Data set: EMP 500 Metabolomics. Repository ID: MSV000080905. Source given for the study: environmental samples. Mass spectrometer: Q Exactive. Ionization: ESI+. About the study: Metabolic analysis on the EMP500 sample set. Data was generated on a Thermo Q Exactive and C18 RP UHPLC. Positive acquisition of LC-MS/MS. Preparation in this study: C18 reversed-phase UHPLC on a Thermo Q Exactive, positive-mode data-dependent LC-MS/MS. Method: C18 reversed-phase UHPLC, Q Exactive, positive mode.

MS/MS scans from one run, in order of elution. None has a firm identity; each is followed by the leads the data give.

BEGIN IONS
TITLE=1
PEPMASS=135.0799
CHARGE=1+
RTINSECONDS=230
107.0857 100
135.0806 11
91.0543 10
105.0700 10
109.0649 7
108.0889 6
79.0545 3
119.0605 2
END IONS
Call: Main product ions: 107.0857 C8H11+, 91.0543 C7H7+. Ion C9H11O+, likely [M+H]+ of C9H10O; structure open. Likely class: Benzene and substituted derivatives.
Chance of each structure for C9H10O [M+H]+: 3,4-Dimethylbenzaldehyde, Cc1ccc(C=O)cc1C: 15% | 2,4-Dimethylbenzaldehyde, Cc1ccc(C=O)c(C)c1: 7% | 3,5-Dimethylbenzaldehyde, Cc1cc(C)cc(C=O)c1: 4% | other: 74%

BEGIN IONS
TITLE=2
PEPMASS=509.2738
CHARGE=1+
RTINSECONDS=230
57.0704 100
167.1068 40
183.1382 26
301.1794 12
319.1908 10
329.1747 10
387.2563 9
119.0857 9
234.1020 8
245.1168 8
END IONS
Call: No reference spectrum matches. No confident formula. Fragments with one fitting formula: 119.0857 C9H11+, 57.0704 C4H9+.

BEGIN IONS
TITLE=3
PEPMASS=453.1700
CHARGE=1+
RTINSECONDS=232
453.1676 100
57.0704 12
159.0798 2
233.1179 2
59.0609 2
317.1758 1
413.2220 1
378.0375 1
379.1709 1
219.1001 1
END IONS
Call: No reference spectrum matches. No confident formula. Mass differences fit C2H2O3 to 379.1709. Fragments with one fitting formula: 59.0609 C2H7N2+, 57.0704 C4H9+.

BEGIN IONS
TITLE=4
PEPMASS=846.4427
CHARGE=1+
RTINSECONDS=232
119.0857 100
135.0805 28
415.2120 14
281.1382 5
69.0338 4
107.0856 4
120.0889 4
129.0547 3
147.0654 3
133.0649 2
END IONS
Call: Tentative composition C48H64NO12+. This ion alone may not settle the call.

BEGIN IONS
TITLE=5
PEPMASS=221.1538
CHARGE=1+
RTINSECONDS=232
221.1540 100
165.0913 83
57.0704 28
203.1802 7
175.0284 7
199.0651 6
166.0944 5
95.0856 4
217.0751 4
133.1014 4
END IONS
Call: Main product ions: 165.0913 C10H13O2+, 57.0704 C4H9+. Ion C14H21O2+, likely [M+H]+ of C14H20O2; structure open.
Chance of each structure for C14H20O2 [M+H]+: 2,6-Di-tert-butyl-1,4-benzoquinone, CC(C)(C)C1=CC(=O)C=C(C(C)(C)C)C1=O: 16% | 1-(3-tert-butyl-4-hydroxy-5-methylphenyl)propan-2-one, CC(=O)Cc1cc(C)c(O)c(C(C)(C)C)c1: 7% | CC(C)(C)C1=CC(=O)C(C(C)(C)C)=CC1=O: 4% | 2,2,5,7,8-Pentamethyl-6-chromanol, Cc1c(C)c2c(c(C)c1O)CCC(C)(C)O2: 4% | other: 69%

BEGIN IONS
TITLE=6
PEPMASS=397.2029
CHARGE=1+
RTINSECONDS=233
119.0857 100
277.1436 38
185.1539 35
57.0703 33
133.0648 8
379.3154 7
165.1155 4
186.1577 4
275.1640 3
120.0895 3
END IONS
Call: Ion formula C24H29O5+; adduct and structure open. A better scan would help confirm this.
Chance of each structure for C24H30O6 [M+H-H2O]+: Dimethyldibenzylidene sorbitol, Cc1ccc(C2OC3COC(c4ccc(C)c(C)c4)OC3C(C(O)CO)O2)cc1C: 17% | Cc1ccc(C)c(C2OC3COC(c4cc(C)ccc4C)OC3C(C(O)CO)O2)c1: 6% | other: 77%

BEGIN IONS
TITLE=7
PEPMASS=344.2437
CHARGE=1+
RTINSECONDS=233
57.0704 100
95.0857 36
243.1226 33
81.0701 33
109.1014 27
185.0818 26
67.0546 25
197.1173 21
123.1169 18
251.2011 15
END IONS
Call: Fragments: 243.1226 C12H19O5+, 95.0857 C7H11+, 57.0704 C4H9+. Tentative composition C18H34NO5+.

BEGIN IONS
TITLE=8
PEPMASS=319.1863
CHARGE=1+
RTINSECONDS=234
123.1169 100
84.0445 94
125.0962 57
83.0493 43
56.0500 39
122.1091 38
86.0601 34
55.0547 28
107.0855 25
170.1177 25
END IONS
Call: Tentative composition C14H27N2O6+. This ion alone may not settle the call.

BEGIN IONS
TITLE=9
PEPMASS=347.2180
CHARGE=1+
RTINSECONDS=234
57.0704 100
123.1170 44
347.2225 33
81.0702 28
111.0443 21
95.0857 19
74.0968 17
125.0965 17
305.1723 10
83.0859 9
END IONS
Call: Ion C19H32NaO4+, likely [M+Na]+ of C19H32O4; structure open. A better scan would help confirm this.

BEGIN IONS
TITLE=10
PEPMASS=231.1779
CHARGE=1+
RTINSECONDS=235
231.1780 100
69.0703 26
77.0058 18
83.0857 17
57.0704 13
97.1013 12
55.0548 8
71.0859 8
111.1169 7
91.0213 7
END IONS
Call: Peaks explained: 83.0857 C6H11+, 77.0058 C2H5OS+, 69.0703 C5H9+. Ion C13H27OS+, likely [M+H]+ of C13H26OS; structure open.
Chance of each structure for C13H26OS [M+H]+: 1-sulfinyltridecane, CCCCCCCCCCCCC=S=O: 11% | other: 89%

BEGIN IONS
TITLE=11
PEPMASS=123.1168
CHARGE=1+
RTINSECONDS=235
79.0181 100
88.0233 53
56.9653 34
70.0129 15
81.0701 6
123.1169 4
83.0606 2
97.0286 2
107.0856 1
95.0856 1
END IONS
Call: Tentative composition C9H15+. Much of the strong signal is not assigned to this ion.

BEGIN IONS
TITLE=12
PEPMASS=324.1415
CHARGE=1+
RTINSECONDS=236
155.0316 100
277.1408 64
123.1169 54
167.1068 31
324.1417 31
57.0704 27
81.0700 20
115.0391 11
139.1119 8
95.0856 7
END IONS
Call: Main product ions: 167.1068 C10H15O2+, 155.0316 C5H8NaO4+, 123.1169 C9H15+, 115.0391 C5H7O3+, 81.0700 C6H9+, 57.0704 C4H9+. Tentative composition C14H23NNaO6+.

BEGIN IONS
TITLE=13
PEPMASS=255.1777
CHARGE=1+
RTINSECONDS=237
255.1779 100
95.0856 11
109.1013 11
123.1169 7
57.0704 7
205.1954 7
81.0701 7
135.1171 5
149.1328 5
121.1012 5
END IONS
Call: Main product ions: 123.1169 C9H15+, 109.1013 C8H13+, 95.0856 C7H11+. Tentative composition C15H27OS+.

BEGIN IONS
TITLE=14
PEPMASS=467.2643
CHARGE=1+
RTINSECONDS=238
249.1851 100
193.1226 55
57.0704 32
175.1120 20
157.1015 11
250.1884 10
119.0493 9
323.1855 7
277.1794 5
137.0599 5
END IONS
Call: Main product ions: 249.1851 C16H25O2+, 193.1226 C12H17O2+, 57.0704 C4H9+. Tentative composition C25H39O8+.

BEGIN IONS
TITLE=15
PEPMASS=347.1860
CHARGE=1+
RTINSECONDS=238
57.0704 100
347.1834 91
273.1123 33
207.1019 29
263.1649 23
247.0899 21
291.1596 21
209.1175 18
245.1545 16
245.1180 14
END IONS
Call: Ion formula C20H27O5+; adduct and structure open. A better scan would help confirm this.

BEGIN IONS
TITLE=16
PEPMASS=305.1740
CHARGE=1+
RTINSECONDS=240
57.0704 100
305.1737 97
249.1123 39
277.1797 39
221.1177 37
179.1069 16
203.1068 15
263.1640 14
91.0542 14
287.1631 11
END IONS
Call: Tentative composition C16H26NaO4+. This ion alone may not settle the call.

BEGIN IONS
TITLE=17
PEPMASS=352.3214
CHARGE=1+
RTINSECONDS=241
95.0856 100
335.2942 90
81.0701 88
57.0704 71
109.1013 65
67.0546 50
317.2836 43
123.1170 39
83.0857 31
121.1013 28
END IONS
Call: Assigned ions: 335.2942 C22H39O2+, 109.1013 C8H13+, 95.0856 C7H11+, 81.0701 C6H9+, 67.0546 C5H7+, 57.0704 C4H9+. Ion C22H42NO2+, likely [M+NH4]+ of C22H38O2; structure open.

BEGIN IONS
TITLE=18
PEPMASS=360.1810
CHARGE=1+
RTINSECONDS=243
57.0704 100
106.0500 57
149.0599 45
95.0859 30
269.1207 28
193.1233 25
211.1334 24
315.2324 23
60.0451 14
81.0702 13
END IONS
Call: Assigned ions: 211.1334 C12H19O3+, 193.1233 C12H17O2+, 149.0599 C9H9O2+, 106.0500 C3H8NO3+, 95.0859 C7H11+, 57.0704 C4H9+. Tentative composition C20H26NO5+.

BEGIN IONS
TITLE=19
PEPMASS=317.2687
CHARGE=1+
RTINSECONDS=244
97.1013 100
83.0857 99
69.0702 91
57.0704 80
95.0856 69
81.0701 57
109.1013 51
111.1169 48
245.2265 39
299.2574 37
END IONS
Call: [M+H]+ of C18H36O4; probably 9,10-Dihydroxystearic acid, CCCCCCCCC(O)C(O)CCCCCCCC(=O)O or a near isomer.

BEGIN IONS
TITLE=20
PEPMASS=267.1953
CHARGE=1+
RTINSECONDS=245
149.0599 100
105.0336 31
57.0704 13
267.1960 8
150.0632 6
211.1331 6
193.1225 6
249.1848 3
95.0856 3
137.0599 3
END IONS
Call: Main product ions: 211.1331 C12H19O3+, 193.1225 C12H17O2+, 105.0336 C7H5O+, 57.0704 C4H9+. Ion C16H27O3+, likely [M+H]+ of C16H26O3; structure open. Much of the strong signal is not assigned to this ion.

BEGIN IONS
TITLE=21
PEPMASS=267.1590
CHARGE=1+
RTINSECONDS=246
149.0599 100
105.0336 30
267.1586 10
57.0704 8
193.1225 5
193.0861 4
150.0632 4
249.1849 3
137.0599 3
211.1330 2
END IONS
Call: Fragments: 193.1225 C12H17O2+, 149.0599 C9H9O2+, 105.0336 C7H5O+, 57.0704 C4H9+. [M+H]+ of C15H22O4; best candidate, uncertain: 2-(2-butoxyethoxy)ethyl benzoate, CCCCOCCOCCOC(=O)c1ccccc1. Likely class: Benzene and substituted derivatives.
Chance of each structure for C15H22O4 [M+H]+: 2-(2-butoxyethoxy)ethyl benzoate, CCCCOCCOCCOC(=O)c1ccccc1: 68% | other: 32%

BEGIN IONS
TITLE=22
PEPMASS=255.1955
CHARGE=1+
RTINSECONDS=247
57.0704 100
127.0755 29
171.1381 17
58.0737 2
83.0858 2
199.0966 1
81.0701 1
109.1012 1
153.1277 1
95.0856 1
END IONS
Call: Main product ions: 171.1381 C10H19O2+, 127.0755 C7H11O2+, 57.0704 C4H9+. Ion C15H27O3+, likely [M+H]+ of C15H26O3; structure open.

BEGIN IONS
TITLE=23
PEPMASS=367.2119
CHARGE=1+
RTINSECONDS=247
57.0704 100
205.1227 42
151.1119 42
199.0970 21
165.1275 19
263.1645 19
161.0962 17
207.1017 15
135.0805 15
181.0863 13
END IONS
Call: Main product ions: 263.1645 C16H23O3+, 205.1227 C13H17O2+, 199.0970 C10H15O4+, 165.1275 C11H17O+, 151.1119 C10H15O+, 57.0704 C4H9+. Ion C20H31O6+, likely [M+H]+ of C20H30O6; structure open.

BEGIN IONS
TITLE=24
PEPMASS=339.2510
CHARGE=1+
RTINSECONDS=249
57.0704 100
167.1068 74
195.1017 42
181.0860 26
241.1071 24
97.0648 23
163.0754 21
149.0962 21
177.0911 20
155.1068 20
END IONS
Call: Tentative composition C20H35O4+. A better scan would help confirm this.

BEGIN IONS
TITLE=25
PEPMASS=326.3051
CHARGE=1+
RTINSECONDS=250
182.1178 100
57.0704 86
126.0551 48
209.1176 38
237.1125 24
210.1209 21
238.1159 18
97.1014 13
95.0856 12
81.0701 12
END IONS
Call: Assigned ions: 97.1014 C7H13+, 95.0856 C7H11+, 57.0704 C4H9+. Tentative composition C20H40NO2+. Much of the strong signal is not assigned to this ion.

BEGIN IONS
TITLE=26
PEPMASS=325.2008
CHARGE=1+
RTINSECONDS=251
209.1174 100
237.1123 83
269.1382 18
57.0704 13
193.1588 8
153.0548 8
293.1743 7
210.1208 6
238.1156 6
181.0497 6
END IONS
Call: Ion C18H29O5+, likely [M+H]+ of C18H28O5; structure open.

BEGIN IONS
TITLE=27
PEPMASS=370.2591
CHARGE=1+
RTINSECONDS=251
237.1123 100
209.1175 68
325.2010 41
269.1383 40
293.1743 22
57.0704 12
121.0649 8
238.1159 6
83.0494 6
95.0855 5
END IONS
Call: Main product ions: 325.2010 C18H29O5+, 209.1175 C12H17O3+. Tentative composition C20H36NO5+.

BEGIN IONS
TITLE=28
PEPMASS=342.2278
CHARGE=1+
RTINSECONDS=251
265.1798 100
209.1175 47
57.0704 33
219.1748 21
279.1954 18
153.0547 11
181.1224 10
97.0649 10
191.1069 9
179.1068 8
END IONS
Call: Assigned ions: 265.1798 C16H25O3+, 219.1748 C15H23O+, 209.1175 C12H17O3+, 57.0704 C4H9+. Tentative composition C18H32NO5+.

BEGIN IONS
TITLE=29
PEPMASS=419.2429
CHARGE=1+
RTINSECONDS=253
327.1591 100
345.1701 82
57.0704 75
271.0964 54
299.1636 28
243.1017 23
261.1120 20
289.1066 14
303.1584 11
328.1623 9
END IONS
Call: Main product ions: 345.1701 C20H25O5+, 57.0704 C4H9+. Ion C24H35O6+, likely [M+H]+ of C24H34O6; structure open.

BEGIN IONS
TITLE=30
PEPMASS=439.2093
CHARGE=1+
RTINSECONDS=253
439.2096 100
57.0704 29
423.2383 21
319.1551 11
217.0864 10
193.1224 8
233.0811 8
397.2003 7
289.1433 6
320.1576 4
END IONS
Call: Fragment formulas: 319.1551 C18H23O5+, 233.0811 C13H13O4+, 217.0864 C13H13O3+, 193.1224 C12H17O2+, 57.0704 C4H9+. Ion C24H32NaO6+, likely [M+Na]+ of C24H32O6; structure open.
